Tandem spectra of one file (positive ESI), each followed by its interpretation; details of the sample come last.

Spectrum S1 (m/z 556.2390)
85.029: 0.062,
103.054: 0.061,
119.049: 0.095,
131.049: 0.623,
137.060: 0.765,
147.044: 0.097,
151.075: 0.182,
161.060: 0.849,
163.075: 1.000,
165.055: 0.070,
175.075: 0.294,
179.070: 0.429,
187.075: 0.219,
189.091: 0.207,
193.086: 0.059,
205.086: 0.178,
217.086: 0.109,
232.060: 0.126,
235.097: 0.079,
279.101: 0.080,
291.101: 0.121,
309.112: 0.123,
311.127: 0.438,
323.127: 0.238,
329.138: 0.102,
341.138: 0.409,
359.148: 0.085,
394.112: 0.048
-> [M+NH4]+ of C26H34O12; a weak lead is COc1cc(C(OC2OC(CO)C(O)C(O)C2O)C(CO)Oc2ccc(C=CCO)cc2OC)ccc1O or something close to it. (p = 0.53). Eluted at 231 s.
Peaks:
  394.112 = C18H20NO9+
  359.148 = C20H23O6+
  329.138 = C19H21O5+
  291.101 = C19H15O3+
  279.101 = C18H15O3+
  235.097 = C13H15O4+
  232.060 = C12H10NO4+
  217.086 = C13H13O3+
  205.086 = C12H13O3+
  193.086 = C11H13O3+
  189.091 = C12H13O2+
  187.075 = C12H11O2+
  179.070 = C10H11O3+
  175.075 = C11H11O2+
  165.055 = C9H9O3+
  163.075 = C10H11O2+
  161.060 = C10H9O2+
  151.075 = C9H11O2+
  147.044 = C9H7O2+
  137.060 = C8H9O2+
  131.049 = C9H7O+
  119.049 = C8H7O+
  103.054 = C8H7+
  85.029 = C4H5O2+
Chance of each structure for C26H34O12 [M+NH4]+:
  Citrusin A, COc1cc(C=CCO)ccc1OC(CO)C(O)c1ccc(OC2OC(CO)C(O)C(O)C2O)c(OC)c1 (0.30)
  COc1ccc(C(OC2OC(CO)C(O)C(O)C2O)C(CO)Oc2ccc(C=CCO)cc2OC)cc1O (0.13)
  COc1cc(C(OC2OC(CO)C(O)C(O)C2O)C(CO)Oc2ccc(C=CCO)cc2OC)ccc1O (0.11)
  COc1cc(C(O)C(CO)Oc2ccc(C=CCOC3OC(CO)C(O)C(O)C3O)cc2OC)ccc1O (0.07)
  COc1cc(C(O)C(COC2OC(CO)C(O)C(O)C2O)Oc2ccc(C=CCO)cc2OC)ccc1O (0.07)
  something else (0.32)

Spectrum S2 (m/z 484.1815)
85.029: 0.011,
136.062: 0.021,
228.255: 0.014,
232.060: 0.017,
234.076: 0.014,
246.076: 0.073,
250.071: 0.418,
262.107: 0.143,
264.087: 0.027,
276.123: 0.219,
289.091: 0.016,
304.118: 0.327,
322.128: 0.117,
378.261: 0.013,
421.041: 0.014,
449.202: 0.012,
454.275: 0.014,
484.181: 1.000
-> Ion formula probably C22H30NO11+. (p = 0.55). Eluted at 209 s.
Peaks:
  484.181 = precursor
  322.128 = C16H20NO6+
  304.118 = C16H18NO5+
  276.123 = C15H18NO4+
  264.087 = C13H14NO5+
  262.107 = C14H16NO4+
  250.071 = C12H12NO5+
  246.076 = C13H12NO4+
  232.060 = C12H10NO4+

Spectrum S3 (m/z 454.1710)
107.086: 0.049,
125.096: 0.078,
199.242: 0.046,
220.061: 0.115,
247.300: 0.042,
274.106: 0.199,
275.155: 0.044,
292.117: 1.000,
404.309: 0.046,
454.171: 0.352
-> C21H28NO10+; most likely C21H27NO10 as [M+H]+. No structure assigned. (p = 0.88). Eluted at 210 s.
Peaks:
  454.171 = precursor
  292.117 = C15H18NO5+
  274.106 = C15H16NO4+
  220.061 = C11H10NO4+
  125.096 = C8H13O+
  107.086 = C8H11+

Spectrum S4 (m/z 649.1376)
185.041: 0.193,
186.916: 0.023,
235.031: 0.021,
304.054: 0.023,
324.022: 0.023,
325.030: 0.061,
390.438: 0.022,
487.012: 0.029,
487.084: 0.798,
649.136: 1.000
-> Likely Quercetin-3,4'-O-di-beta-glucoside, O=c1c(OC2OC(CO)C(O)C(O)C2O)c(-c2ccc(OC3OC(CO)C(O)C(O)C3O)c(O)c2)oc2cc(O)cc(O)c12 or a close isomer (C27H30O17, [M+Na]+). Class: Flavonoids. (p = 0.85). Eluted at 240 s.
Peaks:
  649.136 = precursor
  487.084 = C21H20NaO12+
  185.041 = C6H10NaO5+
Chance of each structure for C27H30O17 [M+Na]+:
  q-Gal-glu, O=c1c(OC2OC(CO)C(O)C(O)C2O)c(-c2ccc(O)c(O)c2)oc2cc(OC3OC(CO)C(O)C(O)C3O)cc(O)c12 (0.10)
  Quercetin 7,4'-diglucoside, O=c1c(O)c(-c2ccc(OC3OC(CO)C(O)C(O)C3O)c(O)c2)oc2cc(OC3OC(CO)C(O)C(O)C3O)cc(O)c12 (0.04)
  Linocinamarin, O=c1c(OC2OC(CO)C(O)C(O)C2O)c(-c2ccc(O)cc2)oc2c(OC3OC(CO)C(O)C(O)C3O)c(O)cc(O)c12 (0.04)
  Quercetin-3,4'-O-di-beta-glucoside, O=c1c(OC2OC(CO)C(O)C(O)C2O)c(-c2ccc(OC3OC(CO)C(O)C(O)C3O)c(O)c2)oc2cc(O)cc(O)c12 (0.03)
  something else (0.79)

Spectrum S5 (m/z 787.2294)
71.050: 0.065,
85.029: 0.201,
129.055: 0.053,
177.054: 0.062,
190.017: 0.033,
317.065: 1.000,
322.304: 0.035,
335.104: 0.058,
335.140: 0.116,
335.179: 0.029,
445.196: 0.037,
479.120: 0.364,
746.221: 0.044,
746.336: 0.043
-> [M+H]+ of C34H42O21; a weak lead is COc1cc(-c2oc3cc(OC4OC(COC5OC(C)C(O)C(O)C5O)C(O)C(O)C4O)cc(O)c3c(=O)c2OC2OC(CO)C(O)C(O)C2O)ccc1O or something close to it. Class: Flavonoids. (p = 0.53). Eluted at 220 s.
Peaks:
  479.120 = C22H23O12+
  317.065 = C16H13O7+
  177.054 = C10H9O3+
  129.055 = C6H9O3+
  85.029 = C4H5O2+
  71.050 = C4H7O+
Chance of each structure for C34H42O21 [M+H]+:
  COc1cc(-c2oc3cc(OC4OC(CO)C(O)C(O)C4O)cc(O)c3c(=O)c2OC2OC(COC3OC(C)C(O)C(O)C3O)C(O)C(O)C2O)ccc1O (0.12)
  COc1cc(-c2oc3cc(OC4OC(CO)C(O)C(O)C4O)cc(O)c3c(=O)c2OC2OC(CO)C(O)C(O)C2OC2OC(C)C(O)C(O)C2O)ccc1O (0.06)
  COc1cc(-c2oc3cc(OC4OC(COC5OC(C)C(O)C(O)C5O)C(O)C(O)C4O)cc(O)c3c(=O)c2OC2OC(CO)C(O)C(O)C2O)ccc1O (0.05)
  COc1ccc(-c2oc3cc(OC4OC(CO)C(O)C(O)C4O)cc(O)c3c(=O)c2OC2OC(COC3OC(C)C(O)C(O)C3O)C(O)C(O)C2O)cc1O (0.05)
  something else (0.72)

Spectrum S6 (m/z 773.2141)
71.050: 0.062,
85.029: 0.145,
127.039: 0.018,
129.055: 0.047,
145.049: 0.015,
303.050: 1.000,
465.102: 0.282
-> C33H41O21+; most likely C33H40O21 as [M+H]+. No structure assigned. Class: Flavonoids. (p = 1.00). Eluted at 207 s.
Peaks:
  465.102 = C21H21O12+
  303.050 = C15H11O7+
  129.055 = C6H9O3+
  85.029 = C4H5O2+
  71.050 = C4H7O+
Chance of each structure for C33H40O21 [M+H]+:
  CC1OC(OC2C(Oc3c(-c4ccc(O)c(O)c4)oc4cc(OC5OC(CO)C(O)C(O)C5O)cc(O)c4c3=O)OC(CO)C(O)C2O)C(O)C(O)C1O (0.08)
  CC1OC(OCC2OC(Oc3c(-c4ccc(O)cc4)oc4cc(O)c(OC5OC(CO)C(O)C(O)C5O)c(O)c4c3=O)C(O)C(O)C2O)C(O)C(O)C1O (0.04)
  CC1OC(OCC2OC(Oc3cc(O)c4c(=O)c(OC5OC(CO)C(O)C(O)C5O)c(-c5ccc(O)c(O)c5)oc4c3)C(O)C(O)C2O)C(O)C(O)C1O (0.03)
  something else (0.85)

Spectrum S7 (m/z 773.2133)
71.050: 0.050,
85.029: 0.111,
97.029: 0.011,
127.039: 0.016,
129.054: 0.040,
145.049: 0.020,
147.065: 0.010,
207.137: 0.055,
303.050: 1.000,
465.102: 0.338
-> C33H41O21+; most likely C33H40O21 as [M+H]+. No structure assigned. Class: Flavonoids. (p = 1.00). Eluted at 237 s.
Peaks:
  465.102 = C21H21O12+
  303.050 = C15H11O7+
  207.137 = C13H19O2+
  129.054 = C6H9O3+
  85.029 = C4H5O2+
  71.050 = C4H7O+
Chance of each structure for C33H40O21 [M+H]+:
  CC1OC(OC2C(Oc3c(-c4ccc(O)c(O)c4)oc4cc(OC5OC(CO)C(O)C(O)C5O)cc(O)c4c3=O)OC(CO)C(O)C2O)C(O)C(O)C1O (0.08)
  CC1OC(OCC2OC(Oc3c(-c4ccc(O)cc4)oc4cc(O)c(OC5OC(CO)C(O)C(O)C5O)c(O)c4c3=O)C(O)C(O)C2O)C(O)C(O)C1O (0.04)
  CC1OC(OCC2OC(Oc3cc(O)c4c(=O)c(OC5OC(CO)C(O)C(O)C5O)c(-c5ccc(O)c(O)c5)oc4c3)C(O)C(O)C2O)C(O)C(O)C1O (0.03)
  something else (0.85)

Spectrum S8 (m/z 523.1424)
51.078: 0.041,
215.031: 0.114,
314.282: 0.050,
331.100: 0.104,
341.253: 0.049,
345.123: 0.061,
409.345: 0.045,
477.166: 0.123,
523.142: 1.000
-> Ion formula C22H28NaO13+; adduct and structure open. Eluted at 220 s.

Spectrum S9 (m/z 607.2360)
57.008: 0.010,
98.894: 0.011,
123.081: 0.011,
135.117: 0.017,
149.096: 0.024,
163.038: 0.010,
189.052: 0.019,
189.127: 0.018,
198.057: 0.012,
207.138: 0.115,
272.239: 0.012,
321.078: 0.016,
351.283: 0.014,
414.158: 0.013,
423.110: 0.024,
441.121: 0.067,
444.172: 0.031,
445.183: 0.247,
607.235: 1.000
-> Ion formula probably C28H40NaO13+. (p = 0.77). Eluted at 236 s.
Peaks:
  607.235 = precursor
  445.183 = C22H30NaO8+
  423.110 = C14H24NaO13+
  321.078 = C19H13O5+
  207.138 = C13H19O2+
  189.127 = C13H17O+
  189.052 = C9H10NaO3+
  149.096 = C10H13O+
  135.117 = C10H15+
  123.081 = C8H11O+

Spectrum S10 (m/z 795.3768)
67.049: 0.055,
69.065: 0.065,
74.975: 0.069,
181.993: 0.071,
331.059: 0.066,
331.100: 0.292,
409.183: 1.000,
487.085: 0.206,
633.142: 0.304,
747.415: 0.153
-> Ion formula probably C38H60NaO16+. (p = 0.59). Eluted at 238 s.
Peaks:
  409.183 = C19H30NaO8+
  331.100 = C12H20NaO9+

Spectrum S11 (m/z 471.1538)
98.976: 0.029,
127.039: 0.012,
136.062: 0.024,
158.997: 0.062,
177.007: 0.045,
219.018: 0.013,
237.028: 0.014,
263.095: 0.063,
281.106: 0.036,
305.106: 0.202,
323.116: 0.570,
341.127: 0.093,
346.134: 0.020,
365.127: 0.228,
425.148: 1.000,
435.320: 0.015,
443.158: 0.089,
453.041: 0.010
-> Ranked ion formulas (unconfirmed): C19H27N4O8S+ (89% of fragment height). Precursor loses CH2O2 to 425.148. Eluted at 236 s.

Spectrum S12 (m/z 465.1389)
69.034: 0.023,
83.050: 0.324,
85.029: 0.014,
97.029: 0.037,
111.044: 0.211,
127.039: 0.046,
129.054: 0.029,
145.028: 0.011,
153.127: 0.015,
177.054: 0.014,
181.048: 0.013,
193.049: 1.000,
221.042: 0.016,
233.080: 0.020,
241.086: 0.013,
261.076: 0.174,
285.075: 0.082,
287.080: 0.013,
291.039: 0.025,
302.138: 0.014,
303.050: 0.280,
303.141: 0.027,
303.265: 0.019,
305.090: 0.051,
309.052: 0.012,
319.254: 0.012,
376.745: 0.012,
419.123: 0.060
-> Ion formula probably C22H25O11+. (p = 0.78). Eluted at 218 s.
Peaks:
  303.050 = C15H11O7+
  285.075 = C16H13O5+
  261.076 = C14H13O5+
  193.049 = C10H9O4+
  127.039 = C6H7O3+
  111.044 = C6H7O2+
  83.050 = C5H7O+

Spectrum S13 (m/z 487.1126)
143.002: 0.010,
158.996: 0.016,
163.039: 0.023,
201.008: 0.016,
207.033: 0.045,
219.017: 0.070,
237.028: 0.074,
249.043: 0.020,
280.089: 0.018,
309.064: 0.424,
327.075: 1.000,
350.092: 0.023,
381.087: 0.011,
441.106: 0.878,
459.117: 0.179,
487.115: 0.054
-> Likely metal adduct ion. (p = 0.55). Eluted at 229 s.

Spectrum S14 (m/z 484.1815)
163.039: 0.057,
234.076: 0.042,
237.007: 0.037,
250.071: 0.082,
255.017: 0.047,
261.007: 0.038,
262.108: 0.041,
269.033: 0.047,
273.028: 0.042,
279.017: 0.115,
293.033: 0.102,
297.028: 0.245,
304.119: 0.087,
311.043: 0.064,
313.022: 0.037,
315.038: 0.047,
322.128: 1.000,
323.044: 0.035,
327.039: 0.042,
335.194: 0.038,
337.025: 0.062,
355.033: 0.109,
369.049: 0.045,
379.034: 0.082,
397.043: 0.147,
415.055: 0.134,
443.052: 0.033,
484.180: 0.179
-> C22H30NO11+; most likely C22H29NO11 as [M+H]+. No structure assigned. This scan alone may not settle the call. (p = 0.82). Eluted at 182 s.
Peaks:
  484.180 = precursor
  322.128 = C16H20NO6+
  304.119 = C16H18NO5+
  262.108 = C14H16NO4+
  250.071 = C12H12NO5+
  234.076 = C12H12NO4+
  163.039 = C9H7O3+

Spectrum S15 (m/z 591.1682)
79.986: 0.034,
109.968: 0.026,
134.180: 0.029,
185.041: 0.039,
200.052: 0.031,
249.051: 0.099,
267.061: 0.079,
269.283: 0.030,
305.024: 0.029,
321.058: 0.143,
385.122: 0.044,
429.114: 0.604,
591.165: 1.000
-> Precursor loses C6H10O5 to 429.114, C12H20O10 to 267.061. Eluted at 217 s.

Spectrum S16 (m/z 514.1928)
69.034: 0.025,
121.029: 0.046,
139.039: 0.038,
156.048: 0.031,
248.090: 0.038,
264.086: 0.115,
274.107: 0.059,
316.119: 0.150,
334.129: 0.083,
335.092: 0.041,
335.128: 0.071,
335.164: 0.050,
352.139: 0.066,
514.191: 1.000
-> Ion formula probably C23H32NO12+. This scan alone may not settle the call. (p = 0.88). Eluted at 228 s.
Peaks:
  514.191 = precursor
  352.139 = C17H22NO7+
  335.164 = C22H23O3+
  335.128 = C21H19O4+
  335.092 = C20H15O5+
  334.129 = C17H20NO6+
  316.119 = C17H18NO5+
  274.107 = C15H16NO4+
  264.086 = C13H14NO5+
  139.039 = C7H7O3+
  121.029 = C7H5O2+
  69.034 = C4H5O+

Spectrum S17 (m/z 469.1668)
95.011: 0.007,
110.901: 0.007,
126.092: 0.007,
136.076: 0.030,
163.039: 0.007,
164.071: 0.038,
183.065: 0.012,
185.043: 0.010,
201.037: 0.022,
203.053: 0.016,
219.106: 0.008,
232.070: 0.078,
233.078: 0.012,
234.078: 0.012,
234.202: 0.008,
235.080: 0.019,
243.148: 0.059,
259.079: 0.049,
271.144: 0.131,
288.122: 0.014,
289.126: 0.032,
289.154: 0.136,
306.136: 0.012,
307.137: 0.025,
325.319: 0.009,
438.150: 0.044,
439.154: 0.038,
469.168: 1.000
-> Ion formula probably C20H30NaO11+. This scan alone may not settle the call. Eluted at 227 s.

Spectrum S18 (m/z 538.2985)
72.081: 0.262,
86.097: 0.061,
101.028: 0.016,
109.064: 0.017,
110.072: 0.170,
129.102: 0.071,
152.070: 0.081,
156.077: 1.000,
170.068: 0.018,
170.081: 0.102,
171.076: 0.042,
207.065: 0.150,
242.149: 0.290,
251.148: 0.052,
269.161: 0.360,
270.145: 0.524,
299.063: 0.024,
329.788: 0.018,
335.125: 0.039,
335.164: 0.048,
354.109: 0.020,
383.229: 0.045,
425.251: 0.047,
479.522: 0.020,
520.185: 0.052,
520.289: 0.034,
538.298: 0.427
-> C24H40N7O7+; most likely C24H39N7O7 as [M+H]+. No structure assigned. Class: Polypeptides. (p = 0.83). Eluted at 219 s.
Peaks:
  538.298 = precursor
  425.251 = C19H33N6O5+
  383.229 = C18H31N4O5+
  270.145 = C12H20N3O4+
  251.148 = C11H23O6+
  242.149 = C11H20N3O3+
  207.065 = C11H11O4+
  171.076 = C7H11N2O3+
  170.081 = C8H12NO3+
  156.077 = C6H10N3O2+
  152.070 = C8H10NO2+
  129.102 = C6H13N2O+
  110.072 = C5H8N3+
  86.097 = C5H12N+
  72.081 = C4H10N+

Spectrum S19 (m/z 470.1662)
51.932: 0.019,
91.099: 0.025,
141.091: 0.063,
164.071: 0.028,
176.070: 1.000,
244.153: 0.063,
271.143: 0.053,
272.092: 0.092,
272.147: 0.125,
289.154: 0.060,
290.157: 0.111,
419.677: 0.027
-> Ion formula C21H28NO11+; adduct and structure open. This scan alone may not settle the call. (p = 0.94). Eluted at 226 s.
Peaks:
  272.092 = C15H14NO4+
  176.070 = C10H10NO2+
  141.091 = C8H13O2+

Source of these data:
Organism or sample type: Ptelea trifoliata
MS platform: Orbitrap Fusion
Study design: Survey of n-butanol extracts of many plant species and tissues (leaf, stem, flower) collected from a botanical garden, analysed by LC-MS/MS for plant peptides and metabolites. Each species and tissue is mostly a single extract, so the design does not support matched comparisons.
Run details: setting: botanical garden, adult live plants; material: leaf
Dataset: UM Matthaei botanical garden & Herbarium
